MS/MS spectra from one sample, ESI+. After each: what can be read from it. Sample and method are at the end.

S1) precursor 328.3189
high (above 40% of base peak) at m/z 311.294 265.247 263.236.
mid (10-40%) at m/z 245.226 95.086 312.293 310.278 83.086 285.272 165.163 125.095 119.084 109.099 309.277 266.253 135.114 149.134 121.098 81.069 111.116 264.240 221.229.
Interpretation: Likely formula C20H38O2 ([M+NH4]+, ion C20H42NO2+). Some main peaks are unassigned, so the spectrum may be mixed. tR 0.3 min.

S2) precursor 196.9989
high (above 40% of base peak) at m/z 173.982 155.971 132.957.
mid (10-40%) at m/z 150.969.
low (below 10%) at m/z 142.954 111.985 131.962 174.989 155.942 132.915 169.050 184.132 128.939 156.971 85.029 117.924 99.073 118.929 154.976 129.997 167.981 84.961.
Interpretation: Reads as inorganic or metal-containing ion. Confidence 0.80. tR 0.3 min.

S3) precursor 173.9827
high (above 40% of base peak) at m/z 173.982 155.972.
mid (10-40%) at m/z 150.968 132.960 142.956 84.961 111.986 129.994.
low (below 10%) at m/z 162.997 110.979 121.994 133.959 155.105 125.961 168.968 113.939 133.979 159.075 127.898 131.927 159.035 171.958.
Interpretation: Reads as inorganic or metal-containing ion. A better scan would help confirm this. Confidence 0.77. tR 0.3 min.

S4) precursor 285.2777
high (above 40% of base peak) at m/z 285.277 [C18H37O2+ (precursor)] 257.247 [C16H33O2+ (C2H4 lost)].
mid (10-40%) at m/z 219.212 [C16H27+ (C2H10O2 lost)] 238.222 97.104 139.108 89.060 283.261 83.084 [C6H11+] 195.172 275.258 149.136.
low (below 10%) at m/z 134.941 242.956 181.150 222.222 153.128 [C10H17O+] 182.159 113.104 83.049 [C5H7O+] 193.135 234.868.
Interpretation: Tentatively ethyl hexadecanoate, CCCCCCCCCCCCCCCC(=O)OCC or a related isomer (C18H36O2, [M+H]+). Class: Fatty Acyls. Confidence 0.56. tR 0.3 min.
Possible structures for C18H36O2 [M+H]+ (probability): stearic acid, CCCCCCCCCCCCCCCCCC(=O)O (0.26); ethyl hexadecanoate, CCCCCCCCCCCCCCCC(=O)OCC (0.09); other (0.65)

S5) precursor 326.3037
high (above 40% of base peak) at m/z 311.295.
mid (10-40%) at m/z 309.276 [C20H37O2+ (NH3 lost)] 245.226 [C18H29+ (C2H11NO2 lost)] 265.249 [C18H33O+ (C2H7NO lost)] 263.235 [C18H31O+ (C2H9NO lost)] 247.240 [C18H31+ (C2H9NO2 lost)] 264.237 109.100 [C8H13+] 135.113 165.127 [C11H17O+] 163.151 123.115 95.084 [C7H11+] 111.116 [C8H15+] 97.100 [C7H13+] 285.273 312.298 177.160 165.165.
low (below 10%) at m/z 83.083 171.136 81.070 [C6H9+].
Interpretation: Composition C20H40NO2+; not identified further. A better scan would help confirm this. Confidence 0.94. tR 0.3 min.

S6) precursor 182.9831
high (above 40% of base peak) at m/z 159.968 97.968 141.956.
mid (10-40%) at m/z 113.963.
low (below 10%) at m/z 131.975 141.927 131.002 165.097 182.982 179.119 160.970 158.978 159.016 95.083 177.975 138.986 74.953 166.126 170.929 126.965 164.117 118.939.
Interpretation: Reads as inorganic or metal-containing ion. Confidence 0.80. tR 0.3 min.

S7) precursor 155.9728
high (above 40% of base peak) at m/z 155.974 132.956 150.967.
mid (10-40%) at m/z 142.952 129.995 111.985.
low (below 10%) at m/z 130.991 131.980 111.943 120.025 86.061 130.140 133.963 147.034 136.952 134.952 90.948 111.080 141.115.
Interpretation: Reads as inorganic or metal-containing ion. Confidence 0.80. tR 0.3 min.

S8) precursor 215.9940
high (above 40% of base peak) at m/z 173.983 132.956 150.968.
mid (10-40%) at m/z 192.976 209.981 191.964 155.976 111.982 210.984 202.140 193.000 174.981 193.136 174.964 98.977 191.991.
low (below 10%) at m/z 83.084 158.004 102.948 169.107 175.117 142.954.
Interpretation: Reads as inorganic or metal-containing ion. A better scan would help confirm this. Confidence 0.78. tR 0.4 min.

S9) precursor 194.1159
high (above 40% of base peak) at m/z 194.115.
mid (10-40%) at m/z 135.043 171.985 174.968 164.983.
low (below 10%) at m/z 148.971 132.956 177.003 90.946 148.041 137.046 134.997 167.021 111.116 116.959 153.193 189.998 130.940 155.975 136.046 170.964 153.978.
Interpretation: Neutral losses: C3H9N to 135.043. Fragments with one fitting formula: 111.116 C8H15+. No formula scored well. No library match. tR 0.4 min.

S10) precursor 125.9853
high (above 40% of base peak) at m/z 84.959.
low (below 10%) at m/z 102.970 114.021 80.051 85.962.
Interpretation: Likely calcium adduct ion: CaC3H4NO2+. A better scan would help confirm this. Confidence 0.87. tR 0.5 min.

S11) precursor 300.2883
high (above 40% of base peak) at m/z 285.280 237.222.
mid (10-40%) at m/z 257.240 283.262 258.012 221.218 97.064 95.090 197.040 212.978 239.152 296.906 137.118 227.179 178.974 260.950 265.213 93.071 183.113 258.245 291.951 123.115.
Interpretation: Tentative composition C18H38NO2+. tR 0.6 min.

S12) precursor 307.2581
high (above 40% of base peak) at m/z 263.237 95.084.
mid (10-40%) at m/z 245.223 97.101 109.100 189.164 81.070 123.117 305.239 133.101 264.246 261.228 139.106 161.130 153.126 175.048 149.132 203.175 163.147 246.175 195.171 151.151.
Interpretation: Fragments with one fitting formula: 97.101 C7H13+, 81.070 C6H9+. No formula scored well. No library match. tR 0.6 min.

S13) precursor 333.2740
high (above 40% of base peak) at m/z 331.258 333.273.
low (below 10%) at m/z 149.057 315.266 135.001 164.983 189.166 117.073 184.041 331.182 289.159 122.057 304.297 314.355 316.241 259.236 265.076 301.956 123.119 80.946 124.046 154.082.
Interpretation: Composition C20H38NaO2+; not identified further. Another ion of the same compound would help confirm this. tR 0.6 min.

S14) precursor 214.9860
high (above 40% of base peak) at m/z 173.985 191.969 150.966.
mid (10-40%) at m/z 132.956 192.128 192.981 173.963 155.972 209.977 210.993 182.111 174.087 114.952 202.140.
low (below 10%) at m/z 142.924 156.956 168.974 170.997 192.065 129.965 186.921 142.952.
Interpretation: Reads as inorganic or metal-containing ion. A better scan would help confirm this. Confidence 0.78. tR 0.6 min.

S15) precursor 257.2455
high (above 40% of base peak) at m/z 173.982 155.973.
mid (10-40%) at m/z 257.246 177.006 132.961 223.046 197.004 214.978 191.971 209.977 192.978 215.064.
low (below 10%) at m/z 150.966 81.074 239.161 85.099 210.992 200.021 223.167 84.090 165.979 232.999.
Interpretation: Tentative composition C16H33O2+. Possibly formed in the source. Some main peaks are unassigned, so the spectrum may be mixed. tR 0.7 min.

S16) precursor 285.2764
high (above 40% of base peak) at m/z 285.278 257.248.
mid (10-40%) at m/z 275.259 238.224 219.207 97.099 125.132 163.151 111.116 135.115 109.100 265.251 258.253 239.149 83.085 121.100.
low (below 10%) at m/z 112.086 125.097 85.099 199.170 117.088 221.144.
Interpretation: Composition C18H37O2+; not identified further. A better scan would help confirm this. tR 0.8 min.

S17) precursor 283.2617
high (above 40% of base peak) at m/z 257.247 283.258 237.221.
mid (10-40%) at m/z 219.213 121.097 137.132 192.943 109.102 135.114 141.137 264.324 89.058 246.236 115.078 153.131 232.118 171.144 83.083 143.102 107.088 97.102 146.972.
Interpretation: Neutral losses: C2H6O to 237.221. Fragments with one fitting formula: 109.102 C8H13+, 97.102 C7H13+, 89.058 C4H9O2+. Possible markers: 89.058 (polyethylene glycol unit). No formula scored well. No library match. tR 0.8 min.

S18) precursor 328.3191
high (above 40% of base peak) at m/z 311.292 [C20H39O2+ (NH3 lost)] 265.254 [C18H33O+ (C2H9NO lost)] 263.236.
mid (10-40%) at m/z 245.223 121.100 [C9H13+] 264.238 266.253 247.241 [C18H31+ (C2H11NO2 lost)] 312.295 81.068 95.085 [C7H11+] 309.272 221.223 149.131 [C11H17+] 111.079 [C7H11O+] 125.095 [C8H13O+] 161.129 165.163 [C12H21+] 175.145.
low (below 10%) at m/z 167.140 285.278 [C18H37O2+ (C2H5N lost)] 127.111 [C8H15O+].
Interpretation: Likely formula C20H38O2 ([M+NH4]+, ion C20H42NO2+). Confidence 0.85. tR 0.8 min.

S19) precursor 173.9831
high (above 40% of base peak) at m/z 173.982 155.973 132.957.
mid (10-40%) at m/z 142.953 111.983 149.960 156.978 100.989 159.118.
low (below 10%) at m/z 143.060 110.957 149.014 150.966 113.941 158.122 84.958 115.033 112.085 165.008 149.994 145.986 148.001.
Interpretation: Reads as inorganic or metal-containing ion. A better scan would help confirm this. Confidence 0.78. tR 0.9 min.

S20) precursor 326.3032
high (above 40% of base peak) at m/z 311.294 263.234 [C18H31O+ (C2H9NO lost)] 245.226 [C18H29+ (C2H11NO2 lost)].
mid (10-40%) at m/z 309.278 [C20H37O2+ (NH3 lost)] 247.240 [C18H31+ (C2H9NO2 lost)] 135.117 [C10H15+] 265.252 [C18H33O+ (C2H7NO lost)] 312.292 [C19H38NO2+ (CH2 lost)] 95.085 [C7H11+] 179.175 149.132 [C11H17+] 285.277 [C18H37O2+ (C2H3N lost)] 105.072 175.146 286.278 97.063 123.115 [C9H15+] 167.143 [C11H19O+] 264.236 121.102 [C9H13+] 133.104.
low (below 10%) at m/z 171.135.
Interpretation: Composition C20H40NO2+; not identified further. Confidence 0.95. tR 0.9 min.

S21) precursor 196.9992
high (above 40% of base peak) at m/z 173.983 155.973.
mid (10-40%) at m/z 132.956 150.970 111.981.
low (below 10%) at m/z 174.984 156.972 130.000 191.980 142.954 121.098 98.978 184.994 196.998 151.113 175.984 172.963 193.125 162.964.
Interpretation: Reads as inorganic or metal-containing ion. Confidence 0.80. tR 0.9 min.

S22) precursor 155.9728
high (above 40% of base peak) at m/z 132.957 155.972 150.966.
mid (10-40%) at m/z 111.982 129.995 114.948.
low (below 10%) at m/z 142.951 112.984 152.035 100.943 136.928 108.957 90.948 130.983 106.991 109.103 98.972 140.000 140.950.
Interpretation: Reads as inorganic or metal-containing ion. Confidence 0.80. tR 0.9 min.

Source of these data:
MS platform: maXis
Study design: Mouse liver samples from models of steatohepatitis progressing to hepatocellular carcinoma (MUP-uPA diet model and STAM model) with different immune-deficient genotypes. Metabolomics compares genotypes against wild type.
Run details: run type: blank
Study: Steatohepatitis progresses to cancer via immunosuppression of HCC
Tags: HCC, NAFLD, NASH
Repository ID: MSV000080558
